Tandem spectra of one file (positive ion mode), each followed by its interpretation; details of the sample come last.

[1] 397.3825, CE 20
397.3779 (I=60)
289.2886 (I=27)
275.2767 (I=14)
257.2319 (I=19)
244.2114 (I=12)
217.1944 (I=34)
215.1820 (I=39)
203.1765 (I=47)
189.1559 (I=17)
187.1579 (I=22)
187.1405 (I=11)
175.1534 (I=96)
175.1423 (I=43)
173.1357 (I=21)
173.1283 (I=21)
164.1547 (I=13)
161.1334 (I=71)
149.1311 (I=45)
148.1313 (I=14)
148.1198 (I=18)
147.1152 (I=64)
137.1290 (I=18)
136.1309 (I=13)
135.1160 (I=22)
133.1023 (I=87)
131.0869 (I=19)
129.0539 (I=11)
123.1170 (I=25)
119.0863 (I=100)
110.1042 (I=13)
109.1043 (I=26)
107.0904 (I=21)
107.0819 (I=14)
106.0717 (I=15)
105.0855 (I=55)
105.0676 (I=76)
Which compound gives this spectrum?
Fragments with one fitting formula: 161.1334 C12H17+, 133.1023 C10H13+, 123.1170 C9H15+, 119.0863 C9H11+. No formula scored well. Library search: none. RT = 10.2 min

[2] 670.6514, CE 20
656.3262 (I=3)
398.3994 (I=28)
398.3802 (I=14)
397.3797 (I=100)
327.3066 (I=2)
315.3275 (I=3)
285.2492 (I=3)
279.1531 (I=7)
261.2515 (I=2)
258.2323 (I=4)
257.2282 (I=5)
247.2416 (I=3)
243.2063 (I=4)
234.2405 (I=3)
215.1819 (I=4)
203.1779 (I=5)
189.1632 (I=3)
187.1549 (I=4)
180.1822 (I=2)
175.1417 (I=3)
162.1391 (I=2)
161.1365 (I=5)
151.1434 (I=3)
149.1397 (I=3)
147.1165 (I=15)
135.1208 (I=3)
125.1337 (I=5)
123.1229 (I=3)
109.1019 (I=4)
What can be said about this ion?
Composition C45H84NO2+; not identified further. A better scan would help confirm this. RT = 10.1 min.
Annotated peaks: 125.1337: C9H17+ | 147.1165: C11H15+ | 203.1779: C15H23+ | 257.2282: C19H29+ | 397.3797: C29H49+ | 398.3994: C25H52NO2+

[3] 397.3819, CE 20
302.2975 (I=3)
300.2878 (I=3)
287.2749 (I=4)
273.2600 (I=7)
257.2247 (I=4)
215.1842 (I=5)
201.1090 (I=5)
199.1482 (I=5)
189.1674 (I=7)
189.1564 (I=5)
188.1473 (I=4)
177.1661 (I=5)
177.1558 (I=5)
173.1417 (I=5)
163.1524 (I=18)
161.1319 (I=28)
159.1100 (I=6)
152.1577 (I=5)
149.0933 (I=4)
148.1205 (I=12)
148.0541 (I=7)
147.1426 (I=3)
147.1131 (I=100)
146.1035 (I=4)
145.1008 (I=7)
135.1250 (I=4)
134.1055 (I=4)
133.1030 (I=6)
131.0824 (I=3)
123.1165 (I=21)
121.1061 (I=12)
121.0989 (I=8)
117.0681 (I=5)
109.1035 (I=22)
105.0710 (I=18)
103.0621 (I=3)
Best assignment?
Best ion formula, uncertain: C29H49+. Possibly formed in the source. Much of the strong signal is not assigned to this ion. RT = 10.1 min

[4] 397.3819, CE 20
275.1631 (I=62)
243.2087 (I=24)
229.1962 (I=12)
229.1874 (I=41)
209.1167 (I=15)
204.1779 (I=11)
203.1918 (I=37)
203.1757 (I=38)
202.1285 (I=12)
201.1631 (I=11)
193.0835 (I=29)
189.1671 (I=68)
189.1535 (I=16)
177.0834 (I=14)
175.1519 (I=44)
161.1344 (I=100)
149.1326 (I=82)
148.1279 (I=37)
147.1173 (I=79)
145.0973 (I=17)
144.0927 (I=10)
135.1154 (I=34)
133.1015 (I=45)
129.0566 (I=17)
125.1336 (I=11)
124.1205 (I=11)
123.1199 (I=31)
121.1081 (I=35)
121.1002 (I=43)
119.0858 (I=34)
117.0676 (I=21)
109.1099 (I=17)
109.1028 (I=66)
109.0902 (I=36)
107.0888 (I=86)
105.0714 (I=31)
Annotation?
Composition C29H49+; not identified further. Possibly formed in the source. Much of the strong signal is not assigned to this ion. RT = 10.1 min

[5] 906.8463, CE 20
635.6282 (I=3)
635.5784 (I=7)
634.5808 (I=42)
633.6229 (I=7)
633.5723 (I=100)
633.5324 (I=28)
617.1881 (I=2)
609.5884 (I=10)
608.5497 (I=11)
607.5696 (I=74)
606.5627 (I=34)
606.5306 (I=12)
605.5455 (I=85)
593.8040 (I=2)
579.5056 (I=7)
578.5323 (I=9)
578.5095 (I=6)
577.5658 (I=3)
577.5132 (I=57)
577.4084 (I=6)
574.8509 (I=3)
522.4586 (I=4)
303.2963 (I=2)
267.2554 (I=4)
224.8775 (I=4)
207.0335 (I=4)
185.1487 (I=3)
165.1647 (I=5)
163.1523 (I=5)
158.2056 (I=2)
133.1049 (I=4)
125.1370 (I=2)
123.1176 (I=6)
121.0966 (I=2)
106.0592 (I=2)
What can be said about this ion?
Composition C57H112NO6+; not identified further. Class: Glycerolipids. A better scan would help confirm this. RT = 10.1 min.
Annotated peaks: 123.1176: C9H15+ | 165.1647: C12H21+ | 578.5095: C36H68NO4+ | 605.5455: C39H73O4+ | 607.5696: C39H75O4+ | 633.6229: C42H81O3+ | 634.5808: C40H76NO4+

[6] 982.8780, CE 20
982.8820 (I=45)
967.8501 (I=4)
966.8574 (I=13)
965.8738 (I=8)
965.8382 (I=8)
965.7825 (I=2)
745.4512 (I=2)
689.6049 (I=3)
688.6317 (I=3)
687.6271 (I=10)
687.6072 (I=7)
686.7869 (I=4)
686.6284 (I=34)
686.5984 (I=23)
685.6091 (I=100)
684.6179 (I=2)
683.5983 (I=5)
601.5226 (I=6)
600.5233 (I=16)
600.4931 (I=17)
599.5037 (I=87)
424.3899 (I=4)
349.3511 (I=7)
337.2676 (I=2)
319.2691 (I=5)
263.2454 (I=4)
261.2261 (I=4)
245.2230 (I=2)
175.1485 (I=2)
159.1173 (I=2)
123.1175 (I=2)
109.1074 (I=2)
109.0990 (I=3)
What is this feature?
Composition C63H116NO6+; not identified further. Class: Glycerolipids. A better scan would help confirm this. RT = 10.0 min.
Annotated peaks: 599.5037: C39H67O4+ | 600.5233: C35H70NO6+ | 601.5226: C39H69O4+ | 683.5983: C45H79O4+ | 685.6091: C45H81O4+ | 686.6284: C41H84NO6+ | 687.6271: C45H83O4+ | 982.8820: C63H116NO6+ (precursor)

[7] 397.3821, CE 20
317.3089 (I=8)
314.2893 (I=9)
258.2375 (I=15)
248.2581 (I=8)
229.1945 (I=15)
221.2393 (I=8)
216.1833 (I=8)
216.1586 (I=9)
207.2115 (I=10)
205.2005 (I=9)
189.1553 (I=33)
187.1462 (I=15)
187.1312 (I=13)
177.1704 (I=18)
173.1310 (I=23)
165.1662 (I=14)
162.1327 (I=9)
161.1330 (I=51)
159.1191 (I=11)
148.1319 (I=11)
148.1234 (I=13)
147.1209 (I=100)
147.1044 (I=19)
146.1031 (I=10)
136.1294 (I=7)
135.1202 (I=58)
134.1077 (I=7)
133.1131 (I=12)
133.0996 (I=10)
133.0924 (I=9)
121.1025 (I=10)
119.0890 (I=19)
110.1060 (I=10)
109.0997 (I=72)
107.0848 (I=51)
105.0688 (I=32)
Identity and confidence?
Fragments with one fitting formula: 161.1330 C12H17+, 148.1319 C7H18NO2+, 121.1025 C9H13+. No formula scored well. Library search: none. RT = 10.2 min

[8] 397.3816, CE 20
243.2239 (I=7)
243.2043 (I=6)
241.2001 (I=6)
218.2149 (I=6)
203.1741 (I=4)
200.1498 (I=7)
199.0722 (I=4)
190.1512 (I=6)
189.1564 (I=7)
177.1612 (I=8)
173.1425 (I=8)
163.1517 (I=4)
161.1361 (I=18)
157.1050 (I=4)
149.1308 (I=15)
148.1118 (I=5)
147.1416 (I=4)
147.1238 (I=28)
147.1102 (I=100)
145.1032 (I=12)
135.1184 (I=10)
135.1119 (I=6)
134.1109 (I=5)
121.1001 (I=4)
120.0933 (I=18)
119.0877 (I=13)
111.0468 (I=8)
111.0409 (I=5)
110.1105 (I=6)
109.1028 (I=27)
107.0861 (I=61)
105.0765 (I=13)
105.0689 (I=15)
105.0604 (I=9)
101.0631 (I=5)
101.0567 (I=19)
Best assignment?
Best ion formula, uncertain: C29H49+. Possibly formed in the source. Much of the strong signal is not assigned to this ion. RT = 10.1 min

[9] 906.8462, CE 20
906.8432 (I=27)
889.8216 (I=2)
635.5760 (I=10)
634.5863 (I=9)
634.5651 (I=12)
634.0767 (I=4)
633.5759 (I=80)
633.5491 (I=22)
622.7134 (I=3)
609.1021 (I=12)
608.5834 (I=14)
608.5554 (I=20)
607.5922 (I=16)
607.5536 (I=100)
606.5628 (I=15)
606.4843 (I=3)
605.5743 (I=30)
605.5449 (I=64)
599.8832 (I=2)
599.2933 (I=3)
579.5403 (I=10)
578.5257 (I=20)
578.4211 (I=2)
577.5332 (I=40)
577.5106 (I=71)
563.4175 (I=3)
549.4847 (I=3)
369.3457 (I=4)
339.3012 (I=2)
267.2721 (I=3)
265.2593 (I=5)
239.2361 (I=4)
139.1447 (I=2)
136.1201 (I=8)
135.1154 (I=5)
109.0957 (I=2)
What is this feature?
Composition C57H112NO6+; not identified further. A better scan would help confirm this. RT = 10.2 min

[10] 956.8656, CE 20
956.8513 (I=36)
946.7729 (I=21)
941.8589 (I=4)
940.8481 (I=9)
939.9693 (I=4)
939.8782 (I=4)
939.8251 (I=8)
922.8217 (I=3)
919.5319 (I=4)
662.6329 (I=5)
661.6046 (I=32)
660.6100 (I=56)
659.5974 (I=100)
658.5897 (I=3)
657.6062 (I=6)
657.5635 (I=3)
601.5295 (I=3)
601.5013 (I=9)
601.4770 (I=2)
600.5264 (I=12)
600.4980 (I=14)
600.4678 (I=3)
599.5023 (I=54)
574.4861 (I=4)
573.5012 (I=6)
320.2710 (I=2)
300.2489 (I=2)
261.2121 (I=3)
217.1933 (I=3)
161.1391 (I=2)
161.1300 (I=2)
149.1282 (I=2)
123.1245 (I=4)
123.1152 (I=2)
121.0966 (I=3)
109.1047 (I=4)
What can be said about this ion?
Composition C61H114NO6+; not identified further. Class: Glycerolipids. A better scan would help confirm this. RT = 9.9 min.
Annotated peaks: 574.4861: C36H64NO4+ | 599.5023: C39H67O4+ | 600.4980: C38H66NO4+ | 657.6062: C40H81O6+ | 659.5974: C43H79O4+ | 660.6100: C39H82NO6+

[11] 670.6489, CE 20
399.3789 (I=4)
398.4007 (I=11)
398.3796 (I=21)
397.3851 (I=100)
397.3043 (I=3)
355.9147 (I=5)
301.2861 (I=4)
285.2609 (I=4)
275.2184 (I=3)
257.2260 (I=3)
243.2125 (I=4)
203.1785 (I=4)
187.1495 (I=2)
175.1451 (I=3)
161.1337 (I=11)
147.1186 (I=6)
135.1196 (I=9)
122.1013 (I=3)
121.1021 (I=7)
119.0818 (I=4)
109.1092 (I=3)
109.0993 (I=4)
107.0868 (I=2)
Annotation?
Composition C45H84NO2+; not identified further. A better scan would help confirm this. RT = 10.2 min.
Annotated peaks: 121.1021: C9H13+ | 161.1337: C12H17+ | 203.1785: C15H23+ | 397.3851: C29H49+ | 398.3796: C28H48N+ | 398.4007: C25H52NO2+

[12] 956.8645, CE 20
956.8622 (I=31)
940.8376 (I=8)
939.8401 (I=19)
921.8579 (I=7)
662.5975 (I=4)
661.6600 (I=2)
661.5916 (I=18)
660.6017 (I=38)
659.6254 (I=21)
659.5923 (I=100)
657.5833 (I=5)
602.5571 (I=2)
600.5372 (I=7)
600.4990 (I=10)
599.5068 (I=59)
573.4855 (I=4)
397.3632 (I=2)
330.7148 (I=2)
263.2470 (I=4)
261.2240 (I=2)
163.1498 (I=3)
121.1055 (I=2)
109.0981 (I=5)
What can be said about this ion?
Composition C61H114NO6+; not identified further. Class: Glycerolipids. A better scan would help confirm this. RT = 10.0 min.
Annotated peaks: 599.5068: C39H67O4+ | 600.4990: C38H66NO4+ | 600.5372: C39H70NO3+ | 657.5833: C43H77O4+ | 659.5923: C43H79O4+ | 939.8401: C61H111O6+ | 940.8376: C60H110NO6+ | 956.8622: C61H114NO6+ (precursor)

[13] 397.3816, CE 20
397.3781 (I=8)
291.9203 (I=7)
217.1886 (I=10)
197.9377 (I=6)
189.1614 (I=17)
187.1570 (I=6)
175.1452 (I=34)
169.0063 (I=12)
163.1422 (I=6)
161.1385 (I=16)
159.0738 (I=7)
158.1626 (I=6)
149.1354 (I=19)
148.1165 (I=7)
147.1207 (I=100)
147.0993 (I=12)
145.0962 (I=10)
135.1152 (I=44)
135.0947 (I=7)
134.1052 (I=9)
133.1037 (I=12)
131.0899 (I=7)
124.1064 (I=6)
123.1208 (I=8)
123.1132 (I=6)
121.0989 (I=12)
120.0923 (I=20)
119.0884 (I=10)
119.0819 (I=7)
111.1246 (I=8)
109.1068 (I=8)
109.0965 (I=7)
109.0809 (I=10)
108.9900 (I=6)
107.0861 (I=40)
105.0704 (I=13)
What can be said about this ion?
Best ion formula, uncertain: C29H49+. Possibly formed in the source. Much of the strong signal is not assigned to this ion. RT = 10.1 min

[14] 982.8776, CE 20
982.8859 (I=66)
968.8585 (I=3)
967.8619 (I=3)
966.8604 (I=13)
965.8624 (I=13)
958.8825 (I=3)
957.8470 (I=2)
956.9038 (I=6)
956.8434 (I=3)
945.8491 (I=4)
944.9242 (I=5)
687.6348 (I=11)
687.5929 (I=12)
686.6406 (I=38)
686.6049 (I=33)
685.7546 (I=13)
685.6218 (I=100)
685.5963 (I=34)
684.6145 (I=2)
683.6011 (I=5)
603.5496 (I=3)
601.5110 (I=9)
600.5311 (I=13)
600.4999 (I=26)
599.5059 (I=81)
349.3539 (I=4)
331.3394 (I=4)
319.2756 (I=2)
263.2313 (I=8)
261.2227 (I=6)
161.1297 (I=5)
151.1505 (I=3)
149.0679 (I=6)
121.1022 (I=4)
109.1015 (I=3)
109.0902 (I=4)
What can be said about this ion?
Composition C63H116NO6+; not identified further. Class: Glycerolipids. A better scan would help confirm this. RT = 10.0 min.
Annotated peaks: 261.2227: C18H29O+ | 599.5059: C39H67O4+ | 600.4999: C38H66NO4+ | 683.6011: C45H79O4+ | 685.7546: C49H97+ | 686.6049: C44H80NO4+ | 686.6406: C45H84NO3+ | 687.5929: C44H79O5+ | 982.8859: C63H116NO6+ (precursor)

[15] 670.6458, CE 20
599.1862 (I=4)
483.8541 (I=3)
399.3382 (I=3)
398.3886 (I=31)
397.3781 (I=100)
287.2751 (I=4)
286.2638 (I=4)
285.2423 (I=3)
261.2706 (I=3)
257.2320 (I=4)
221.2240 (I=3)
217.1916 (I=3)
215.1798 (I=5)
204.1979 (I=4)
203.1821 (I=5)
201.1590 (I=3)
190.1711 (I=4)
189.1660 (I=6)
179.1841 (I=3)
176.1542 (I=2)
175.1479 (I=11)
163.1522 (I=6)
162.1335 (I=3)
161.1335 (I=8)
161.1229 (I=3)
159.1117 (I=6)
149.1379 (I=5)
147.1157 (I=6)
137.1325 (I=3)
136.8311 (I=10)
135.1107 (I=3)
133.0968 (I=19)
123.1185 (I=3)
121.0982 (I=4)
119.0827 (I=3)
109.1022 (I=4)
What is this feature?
Best ion formula, uncertain: C45H84NO2+. Much of the strong signal is not assigned to this ion. RT = 10.2 min

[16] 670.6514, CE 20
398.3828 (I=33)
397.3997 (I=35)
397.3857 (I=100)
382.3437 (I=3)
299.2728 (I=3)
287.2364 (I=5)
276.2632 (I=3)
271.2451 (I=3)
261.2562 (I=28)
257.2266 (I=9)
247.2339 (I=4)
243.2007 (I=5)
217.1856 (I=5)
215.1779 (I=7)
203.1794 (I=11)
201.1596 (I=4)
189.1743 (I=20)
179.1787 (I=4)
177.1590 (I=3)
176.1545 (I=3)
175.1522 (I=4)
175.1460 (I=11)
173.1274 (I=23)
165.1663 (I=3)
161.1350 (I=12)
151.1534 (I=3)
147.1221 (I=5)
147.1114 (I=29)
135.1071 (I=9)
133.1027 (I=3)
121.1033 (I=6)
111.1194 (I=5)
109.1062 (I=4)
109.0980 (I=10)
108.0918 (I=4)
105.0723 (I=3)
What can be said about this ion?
[M+NH4]+ of C45H80O2; probably SE 29:1/16:0, CCCCCCCCCCCCCCCC(=O)OC1CCC2(C)C(=CCC3C2CCC2(C)C(C(C)CCC(CC)C(C)C)CCC32)C1 or a near isomer. Much of the strong signal is not assigned to this ion. RT = 10.1 min

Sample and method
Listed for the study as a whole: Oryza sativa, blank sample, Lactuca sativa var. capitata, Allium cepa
Acquired on: Waters Xevo G2 Q-Tof
Run details: cultivar: Nanbu komugi; organism: Triticum aestivum; tissue: Endosperm
Project: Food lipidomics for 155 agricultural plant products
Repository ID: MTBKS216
